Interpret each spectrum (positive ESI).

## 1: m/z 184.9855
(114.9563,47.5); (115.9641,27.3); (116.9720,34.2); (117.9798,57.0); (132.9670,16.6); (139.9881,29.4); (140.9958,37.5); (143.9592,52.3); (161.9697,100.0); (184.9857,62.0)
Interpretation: Likely inorganic or metal-containing ion. Estimated probability 0.80.

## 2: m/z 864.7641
(95.0855,16.0) C7H11+; (547.4716,43.0) C35H63O4+; (575.5029,100.0) C37H67O4+
Interpretation: Ion C53H102NO7+, likely [M+NH4]+ of C53H98O7; structure open. Likely class: Glycerolipids. Estimated probability 1.00.

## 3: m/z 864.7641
(95.0855,16.0) C7H11+; (547.4719,36.2) C35H63O4+; (575.5032,100.0) C37H67O4+
Interpretation: Ion C53H102NO7+, likely [M+NH4]+ of C53H98O7; structure open. Likely class: Glycerolipids. Estimated probability 1.00.

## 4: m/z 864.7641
(547.4725,46.0) C35H63O4+; (575.5035,100.0) C37H67O4+
Interpretation: Ion C53H102NO7+, likely [M+NH4]+ of C53H98O7; structure open. Likely class: Glycerolipids. Estimated probability 1.00.

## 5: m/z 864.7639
(547.4718,57.1) C35H63O4+; (575.5029,100.0) C37H67O4+; (829.7259,17.7) C53H97O6+ loss of H2O + NH3
Interpretation: Ion C53H102NO7+, likely [M+NH4]+ of C53H98O7; structure open. Likely class: Glycerolipids. Estimated probability 1.00.

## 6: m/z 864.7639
(547.4719,29.4) C35H63O4+; (575.5029,100.0) C37H67O4+; (829.7271,15.8) C53H97O6+ loss of H2O + NH3
Interpretation: Ion C53H102NO7+, likely [M+NH4]+ of C53H98O7; structure open. Likely class: Glycerolipids. Estimated probability 1.00.

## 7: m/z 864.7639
(547.4717,54.0) C35H63O4+; (575.5029,100.0) C37H67O4+; (829.7269,19.6) C53H97O6+ loss of H2O + NH3
Interpretation: Ion C53H102NO7+, likely [M+NH4]+ of C53H98O7; structure open. Likely class: Glycerolipids. Estimated probability 1.00.

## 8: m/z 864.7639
(547.4718,51.3) C35H63O4+; (575.5029,100.0) C37H67O4+
Interpretation: Ion C53H102NO7+, likely [M+NH4]+ of C53H98O7; structure open. Likely class: Glycerolipids. Estimated probability 1.00.

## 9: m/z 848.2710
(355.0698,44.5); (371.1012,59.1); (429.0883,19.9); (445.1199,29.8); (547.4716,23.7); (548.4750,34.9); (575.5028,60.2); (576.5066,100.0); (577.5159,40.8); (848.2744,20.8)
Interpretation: Likely siloxane background ion. This scan alone may not settle the call. Estimated probability 0.93.

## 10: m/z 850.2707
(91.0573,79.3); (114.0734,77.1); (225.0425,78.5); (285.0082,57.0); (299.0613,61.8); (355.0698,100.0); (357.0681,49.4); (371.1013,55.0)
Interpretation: Likely siloxane background ion. Estimated probability 0.95.

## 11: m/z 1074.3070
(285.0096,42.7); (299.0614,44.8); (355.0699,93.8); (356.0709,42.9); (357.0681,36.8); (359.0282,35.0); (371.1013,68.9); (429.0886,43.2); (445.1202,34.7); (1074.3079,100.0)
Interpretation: Likely siloxane background ion. Estimated probability 0.95.

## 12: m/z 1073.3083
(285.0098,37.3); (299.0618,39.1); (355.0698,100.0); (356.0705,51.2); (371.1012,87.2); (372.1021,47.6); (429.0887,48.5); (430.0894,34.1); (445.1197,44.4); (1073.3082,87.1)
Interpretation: No confident formula. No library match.

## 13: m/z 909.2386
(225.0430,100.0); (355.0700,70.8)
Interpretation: Likely siloxane background ion. Estimated probability 0.95.

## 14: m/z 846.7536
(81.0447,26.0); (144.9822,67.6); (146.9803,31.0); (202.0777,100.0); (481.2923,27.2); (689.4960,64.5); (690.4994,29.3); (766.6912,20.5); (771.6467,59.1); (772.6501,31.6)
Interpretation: Composition C53H100NO6+; not identified further. This scan alone may not settle the call. Much of the strong signal is not assigned to this ion.

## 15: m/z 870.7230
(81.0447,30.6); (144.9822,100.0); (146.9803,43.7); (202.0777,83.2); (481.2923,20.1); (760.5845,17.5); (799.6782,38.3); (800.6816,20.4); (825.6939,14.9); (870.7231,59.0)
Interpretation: By mass alone: 81.0447 C4H5N2+. No confident formula. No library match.
